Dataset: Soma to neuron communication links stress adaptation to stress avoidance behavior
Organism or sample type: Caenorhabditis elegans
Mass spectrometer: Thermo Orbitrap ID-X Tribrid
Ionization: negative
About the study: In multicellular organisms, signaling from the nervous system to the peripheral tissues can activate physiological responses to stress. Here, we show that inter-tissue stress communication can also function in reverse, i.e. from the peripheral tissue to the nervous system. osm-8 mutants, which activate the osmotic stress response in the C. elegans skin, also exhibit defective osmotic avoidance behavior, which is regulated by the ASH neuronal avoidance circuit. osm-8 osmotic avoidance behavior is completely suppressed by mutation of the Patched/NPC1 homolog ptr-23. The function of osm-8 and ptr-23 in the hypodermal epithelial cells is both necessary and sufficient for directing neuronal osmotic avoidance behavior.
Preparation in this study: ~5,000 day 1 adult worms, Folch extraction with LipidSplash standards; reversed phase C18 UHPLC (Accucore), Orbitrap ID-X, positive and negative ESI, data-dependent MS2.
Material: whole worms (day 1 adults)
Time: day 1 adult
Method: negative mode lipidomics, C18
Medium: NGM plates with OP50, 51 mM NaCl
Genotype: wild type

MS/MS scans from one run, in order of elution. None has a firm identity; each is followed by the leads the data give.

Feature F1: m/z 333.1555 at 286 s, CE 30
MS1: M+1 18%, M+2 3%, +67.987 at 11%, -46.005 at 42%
mass 57.0347, y 219, annotation C3H5O-
mass 59.0138, y 1000, annotation C2H3O2-
mass 87.0089, y 414, annotation C3H3O3-
mass 92.8871, y 216
mass 277.8585, y 174
mass 333.1513, y 330
ID: Tentative composition C15H25O8-. (p = 0.86)

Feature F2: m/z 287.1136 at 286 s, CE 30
mass 59.0138, y 1000, annotation C2H3O2-
mass 95.0211, y 62
mass 112.0648, y 68
mass 185.9641, y 72
mass 201.0477, y 63
mass 203.9719, y 81
mass 227.9740, y 129
mass 272.9487, y 82
mass 287.1140, y 183, annotation C13H19O7- (precursor)
ID: Composition C13H19O7-; not identified further. This scan alone may not settle the call. (p = 0.94) The spectrum may be mixed.

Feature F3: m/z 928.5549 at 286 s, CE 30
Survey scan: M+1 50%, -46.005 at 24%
mass 281.2487, y 1000, annotation C18H33O2-
mass 486.9116, y 155
mass 506.3249, y 204
mass 715.2400, y 150
ID: Tentative composition C46H84NNaO14P-. Another ion of the same compound would help confirm this. (p = 0.51)

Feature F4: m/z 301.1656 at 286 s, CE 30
mass 59.0139, y 1000, annotation C2H3O2-
mass 151.0338, y 196
mass 163.8797, y 220
mass 247.7679, y 181
mass 254.2938, y 196
ID: Tentative composition C15H25O6-. (p = 0.70) The spectrum may be mixed.

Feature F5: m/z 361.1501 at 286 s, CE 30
mass 51.9400, y 209
mass 59.0137, y 1000, annotation C2H3O2-
mass 73.0296, y 326, annotation C3H5O2-
mass 108.1141, y 258
mass 135.9747, y 205
ID: Tentative composition C16H25O9-. (p = 0.85) The spectrum may be mixed.

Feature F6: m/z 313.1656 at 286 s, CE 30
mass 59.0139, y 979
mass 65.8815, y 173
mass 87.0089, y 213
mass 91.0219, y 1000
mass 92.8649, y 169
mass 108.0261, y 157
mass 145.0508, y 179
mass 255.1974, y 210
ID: Composition C16H25O6-; not identified further. This scan alone may not settle the call. The spectrum may be mixed.

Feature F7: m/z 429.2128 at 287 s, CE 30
mass 59.0139, y 1000, annotation C2H3O2-
mass 61.0133, y 203
mass 285.8108, y 221
mass 327.8427, y 199
ID: Composition C21H33O9-; not identified further. This scan alone may not settle the call. (p = 0.97) The spectrum may be mixed.

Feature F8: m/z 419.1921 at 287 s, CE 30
mass 57.0346, y 214, annotation C3H5O-
mass 59.0139, y 1000, annotation C2H3O2-
mass 73.0296, y 245, annotation C3H5O2-
mass 76.0744, y 162
mass 97.0662, y 223, annotation C6H9O-
mass 113.0608, y 244, annotation C6H9O2-
mass 146.1853, y 166
ID: Composition C19H31O10-; not identified further. This scan alone may not settle the call. (p = 0.95) The spectrum may be mixed.

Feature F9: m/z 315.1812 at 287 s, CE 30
mass 59.0138, y 1000, annotation C2H3O2-
mass 87.0089, y 344, annotation C3H3O3-
mass 255.2333, y 438
ID: Tentative composition C16H27O6-. (p = 0.66) The spectrum may be mixed.

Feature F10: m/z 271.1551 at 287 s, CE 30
mass 59.0138, y 1000, annotation C2H3O2-
mass 73.0296, y 538, annotation C3H5O2- (C11H18O3 lost)
mass 87.0088, y 972, annotation C3H3O3- (C11H20O2 lost)
mass 183.1038, y 809
mass 204.0208, y 508
ID: Tentative composition C14H23O5-. (p = 0.62) The spectrum may be mixed.

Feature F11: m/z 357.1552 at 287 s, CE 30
mass 59.0139, y 1000, annotation C2H3O2-
mass 87.0089, y 443, annotation C3H3O3-
mass 127.0408, y 290, annotation C6H7O3-
mass 143.0716, y 379, annotation C7H11O3-
mass 230.0898, y 273
mass 296.6850, y 301
mass 308.0051, y 285
mass 317.1848, y 272
ID: Tentative composition C17H25O8-. (p = 0.65) The spectrum may be mixed.

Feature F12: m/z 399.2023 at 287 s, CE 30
mass 51.0541, y 371
mass 59.0139, y 1000, annotation C2H3O2-
mass 59.9804, y 368
mass 87.0086, y 628, annotation C3H3O3-
ID: Tentative composition C20H31O8-. (p = 0.86) The spectrum may be mixed.

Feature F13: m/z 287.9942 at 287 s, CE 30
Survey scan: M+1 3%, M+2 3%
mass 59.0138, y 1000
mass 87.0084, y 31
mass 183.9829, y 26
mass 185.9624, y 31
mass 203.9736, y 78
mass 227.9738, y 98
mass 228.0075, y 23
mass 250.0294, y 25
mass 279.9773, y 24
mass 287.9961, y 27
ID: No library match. Candidate ion formulas, none certain: C8H8N3O5P2- (score 0.66, explains 76%); C6H11NO8PS- (score 0.17, explains 76%). Top candidate: [M-H]- of C8H9N3O5P2. Assuming C8H8N3O5P2-: fragments: 227.9738 C6H4N3O3P2-, 203.9736 C4H4N3O3P2-, 59.0138 C2H3O2-.

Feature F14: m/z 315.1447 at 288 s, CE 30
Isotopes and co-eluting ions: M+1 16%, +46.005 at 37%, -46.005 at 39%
mass 59.0138, y 1000, annotation C2H3O2-
mass 87.0088, y 300, annotation C3H3O3-
mass 219.8671, y 125
mass 255.2329, y 907
mass 315.1451, y 351, annotation C15H23O7- (precursor)
ID: Tentative composition C15H23O7-. Another ion of the same compound would help confirm this. (p = 0.89)

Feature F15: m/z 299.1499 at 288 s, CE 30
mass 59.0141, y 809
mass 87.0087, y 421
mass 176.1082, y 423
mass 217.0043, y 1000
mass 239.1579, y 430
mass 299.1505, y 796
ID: Tentative composition C15H23O6-. This scan alone may not settle the call. The spectrum may be mixed.

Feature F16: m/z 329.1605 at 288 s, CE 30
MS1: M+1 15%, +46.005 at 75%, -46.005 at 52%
mass 59.0137, y 1000, annotation C2H3O2-
mass 66.9581, y 171
mass 73.0296, y 156, annotation C3H5O2-
mass 87.0090, y 233, annotation C3H3O3-
mass 90.0596, y 167
mass 143.0712, y 333, annotation C7H11O3- (C9H14O4 lost)
mass 329.1604, y 912, annotation C16H25O7- (precursor)
ID: Tentative composition C16H25O7-. This scan alone may not settle the call. (p = 0.89)

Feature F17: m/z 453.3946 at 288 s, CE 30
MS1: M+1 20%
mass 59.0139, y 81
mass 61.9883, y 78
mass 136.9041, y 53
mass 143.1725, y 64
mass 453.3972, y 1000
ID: Tentative composition C28H53O4-. This scan alone may not settle the call.

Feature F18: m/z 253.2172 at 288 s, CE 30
mass 57.0347, y 101, annotation C3H5O- (C13H24O lost)
mass 59.9230, y 93
mass 171.1032, y 126
mass 209.1545, y 597, annotation C13H21O2- (C3H8 lost)
mass 253.2169, y 1000, annotation C16H29O2- (precursor)
ID: C16H29O2-; most likely C16H30O2 as [M-H]-. No structure assigned. (p = 0.82) The spectrum may be mixed.

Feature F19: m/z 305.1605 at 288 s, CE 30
mass 59.0139, y 1000, annotation C2H3O2-
mass 113.0610, y 332, annotation C6H9O2- (C8H16O5 lost)
mass 141.0173, y 519
ID: Composition C14H25O7-; not identified further. This scan alone may not settle the call. (p = 0.95) The spectrum may be mixed.

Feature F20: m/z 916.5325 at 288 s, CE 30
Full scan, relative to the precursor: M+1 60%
mass 129.0555, y 325, annotation C6H9O3-
mass 152.9961, y 239
mass 153.0548, y 229, annotation C8H9O3-
mass 168.0442, y 370
mass 224.0704, y 323
mass 257.2266, y 222, annotation C19H29-
mass 269.2487, y 205, annotation C17H33O2-
mass 301.2183, y 1000
mass 315.1973, y 756, annotation C20H27O3-
mass 526.2917, y 338, annotation C25H46NNaO7P-
ID: Tentative composition C48H80NNaO12P-. Another ion of the same compound would help confirm this. (p = 0.74)

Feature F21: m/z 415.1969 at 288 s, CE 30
mass 54.9327, y 178
mass 59.0139, y 1000, annotation C2H3O2-
mass 87.0090, y 436, annotation C3H3O3-
mass 357.7694, y 223
ID: Tentative composition C20H31O9-. (p = 0.87) The spectrum may be mixed.

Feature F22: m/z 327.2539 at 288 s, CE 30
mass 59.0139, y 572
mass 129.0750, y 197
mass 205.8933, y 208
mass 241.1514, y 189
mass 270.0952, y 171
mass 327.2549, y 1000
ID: Tentative composition C19H35O4-. The spectrum may be mixed.

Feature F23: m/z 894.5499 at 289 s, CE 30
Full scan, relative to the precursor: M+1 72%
mass 168.0434, y 125, annotation C4H11NO4P-
mass 224.0713, y 70, annotation C14H10NO2-
mass 271.2070, y 140, annotation C19H27O-
mass 277.2184, y 59
mass 279.2331, y 1000, annotation C18H31O2-
mass 281.2481, y 59, annotation C18H33O2-
mass 287.1679, y 86
mass 315.1987, y 180, annotation C23H25N-•
mass 504.3067, y 80
mass 774.4708, y 68, annotation C43H69NO9P- (C5H12O3 lost)
ID: C48H81NO12P-; most likely C46H78NO10P as [M+CH3COO]-. No structure assigned. (p = 0.74)

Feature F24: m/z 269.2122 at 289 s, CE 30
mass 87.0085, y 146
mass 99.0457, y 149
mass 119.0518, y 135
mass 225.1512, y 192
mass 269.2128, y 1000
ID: Tentative composition C16H29O3-. The spectrum may be mixed.

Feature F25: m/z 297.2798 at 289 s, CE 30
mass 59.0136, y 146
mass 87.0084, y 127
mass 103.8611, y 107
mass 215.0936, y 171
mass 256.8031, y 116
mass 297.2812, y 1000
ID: Tentative composition C19H37O2-. This scan alone may not settle the call. The spectrum may be mixed.

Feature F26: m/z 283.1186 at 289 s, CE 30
mass 69.1012, y 620
mass 81.0344, y 828, annotation C5H5O-
mass 83.0499, y 1000, annotation C5H7O-
mass 239.1642, y 741
ID: Tentative composition C14H19O6-. (p = 0.89) The spectrum may be mixed.

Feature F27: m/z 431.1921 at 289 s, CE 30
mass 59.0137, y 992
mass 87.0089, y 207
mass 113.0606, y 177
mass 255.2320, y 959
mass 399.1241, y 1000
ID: Tentative composition C20H31O10-. This scan alone may not settle the call. The spectrum may be mixed.

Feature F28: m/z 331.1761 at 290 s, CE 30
mass 59.0138, y 1000, annotation C2H3O2-
mass 87.0085, y 121, annotation C3H3O3-
mass 331.1782, y 193, annotation C16H27O7- (precursor)
ID: Tentative composition C16H27O7-. (p = 0.66) The spectrum may be mixed.

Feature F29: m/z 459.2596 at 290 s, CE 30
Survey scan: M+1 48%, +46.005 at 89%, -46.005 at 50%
mass 54.0481, y 244
mass 57.0347, y 298, annotation C3H5O-
mass 59.0140, y 1000, annotation C2H3O2-
mass 345.0438, y 274
ID: Tentative composition C23H39O9-. This scan alone may not settle the call. (p = 0.88)

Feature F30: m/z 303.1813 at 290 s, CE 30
mass 59.0139, y 1000, annotation C2H3O2-
mass 87.0091, y 542, annotation C3H3O3-
mass 113.0056, y 179
mass 180.1526, y 175
ID: Tentative composition C15H27O6-. (p = 0.81) The spectrum may be mixed.

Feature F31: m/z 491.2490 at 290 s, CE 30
mass 59.0140, y 1000, annotation C2H3O2-
mass 97.0661, y 371, annotation C6H9O-
mass 99.0459, y 399, annotation C5H7O2-
mass 147.8927, y 375
mass 435.8425, y 391
mass 472.0269, y 354
ID: Tentative composition C23H39O11-. This scan alone may not settle the call. (p = 0.80) The spectrum may be mixed.

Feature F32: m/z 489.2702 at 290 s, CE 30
mass 59.0140, y 1000, annotation C2H3O2-
mass 87.0087, y 280, annotation C3H3O3-
mass 143.0722, y 321, annotation C7H11O3-
mass 153.0923, y 222, annotation C9H13O2-
ID: Tentative composition C24H41O10-. (p = 0.64) The spectrum may be mixed.

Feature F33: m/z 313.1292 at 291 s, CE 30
mass 59.0140, y 1000, annotation C2H3O2-
mass 87.0087, y 220, annotation C3H3O3-
mass 91.0222, y 486
ID: Tentative composition C15H21O7-. This scan alone may not settle the call. (p = 0.79) The spectrum may be mixed.

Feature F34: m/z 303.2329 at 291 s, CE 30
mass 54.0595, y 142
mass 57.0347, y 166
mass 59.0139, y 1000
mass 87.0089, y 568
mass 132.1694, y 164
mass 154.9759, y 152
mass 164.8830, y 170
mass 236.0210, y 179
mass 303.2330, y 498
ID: Tentative composition C20H31O2-. The spectrum may be mixed.
